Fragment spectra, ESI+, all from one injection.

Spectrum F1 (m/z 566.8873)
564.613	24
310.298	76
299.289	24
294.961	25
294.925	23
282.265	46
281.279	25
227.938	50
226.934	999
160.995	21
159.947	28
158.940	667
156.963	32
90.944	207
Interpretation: Likely inorganic or metal-containing ion. RT 11.6 min.

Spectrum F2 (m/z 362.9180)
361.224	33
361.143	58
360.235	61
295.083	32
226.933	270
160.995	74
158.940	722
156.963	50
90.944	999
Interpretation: Likely inorganic or metal-containing ion. RT 11.5 min.

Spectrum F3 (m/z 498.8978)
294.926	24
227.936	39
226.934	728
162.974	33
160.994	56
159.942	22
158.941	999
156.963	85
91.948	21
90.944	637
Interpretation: Likely inorganic or metal-containing ion. RT 11.7 min.

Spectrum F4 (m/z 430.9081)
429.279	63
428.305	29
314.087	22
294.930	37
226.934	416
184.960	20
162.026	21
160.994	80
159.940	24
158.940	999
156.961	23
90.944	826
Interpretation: Likely inorganic or metal-containing ion. RT 11.8 min.

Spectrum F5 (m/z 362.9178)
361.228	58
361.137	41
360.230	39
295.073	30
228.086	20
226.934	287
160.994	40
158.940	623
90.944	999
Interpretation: Likely inorganic or metal-containing ion. RT 11.5 min.

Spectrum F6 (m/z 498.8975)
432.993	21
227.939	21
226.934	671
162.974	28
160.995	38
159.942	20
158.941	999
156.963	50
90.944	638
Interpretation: Likely inorganic or metal-containing ion. RT 11.6 min.

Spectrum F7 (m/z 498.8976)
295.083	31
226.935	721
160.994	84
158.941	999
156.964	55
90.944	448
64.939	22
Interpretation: Likely inorganic or metal-containing ion. RT 11.7 min.

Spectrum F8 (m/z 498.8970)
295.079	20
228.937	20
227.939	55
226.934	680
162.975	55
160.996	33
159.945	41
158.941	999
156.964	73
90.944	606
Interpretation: Likely inorganic or metal-containing ion. RT 11.6 min.

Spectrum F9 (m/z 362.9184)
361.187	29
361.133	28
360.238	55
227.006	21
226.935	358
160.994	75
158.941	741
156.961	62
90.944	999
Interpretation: Likely inorganic or metal-containing ion. RT 11.5 min.

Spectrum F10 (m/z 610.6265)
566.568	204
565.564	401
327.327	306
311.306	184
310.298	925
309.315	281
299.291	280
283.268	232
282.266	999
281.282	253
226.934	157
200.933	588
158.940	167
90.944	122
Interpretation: Losses from the precursor: C2H7N to 565.564. Formula: undetermined. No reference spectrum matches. RT 11.4 min.

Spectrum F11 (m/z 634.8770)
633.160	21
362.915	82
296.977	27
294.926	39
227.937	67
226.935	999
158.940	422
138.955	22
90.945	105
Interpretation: Likely inorganic or metal-containing ion. RT 11.7 min.

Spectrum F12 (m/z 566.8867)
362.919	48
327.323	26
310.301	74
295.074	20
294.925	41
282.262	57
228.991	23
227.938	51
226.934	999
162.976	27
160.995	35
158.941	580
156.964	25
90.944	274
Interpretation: Likely inorganic or metal-containing ion. RT 11.5 min.

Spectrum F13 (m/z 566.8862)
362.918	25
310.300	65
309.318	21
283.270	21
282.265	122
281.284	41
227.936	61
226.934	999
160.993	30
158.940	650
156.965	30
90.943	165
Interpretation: Likely inorganic or metal-containing ion. RT 11.5 min.

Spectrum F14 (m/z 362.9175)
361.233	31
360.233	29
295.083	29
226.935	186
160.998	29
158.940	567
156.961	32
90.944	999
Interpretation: Likely inorganic or metal-containing ion. RT 11.6 min.

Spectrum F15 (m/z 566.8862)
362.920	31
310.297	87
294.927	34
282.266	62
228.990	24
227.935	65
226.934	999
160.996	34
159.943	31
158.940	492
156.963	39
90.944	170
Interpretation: Likely inorganic or metal-containing ion. RT 11.6 min.

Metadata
Study organism: Rivulariaceae
MS platform: maXis
Preparation in this study: Cyanobacteria extracts and SPE fractions; UltiMate 3000 UPLC, Kinetex 1.7 um C18 column (50x2.1 mm), maXis Impact HD Q-TOF, ESI.
Study design: Extracts and solid-phase extraction (SPE) fractions of cyanobacteria (Rivulariaceae) were analysed by LC-MS/MS for molecular networking. The runs include crude extracts, SPE fractions, methanol blanks and QC samples; no treatment comparison is designed.
Method: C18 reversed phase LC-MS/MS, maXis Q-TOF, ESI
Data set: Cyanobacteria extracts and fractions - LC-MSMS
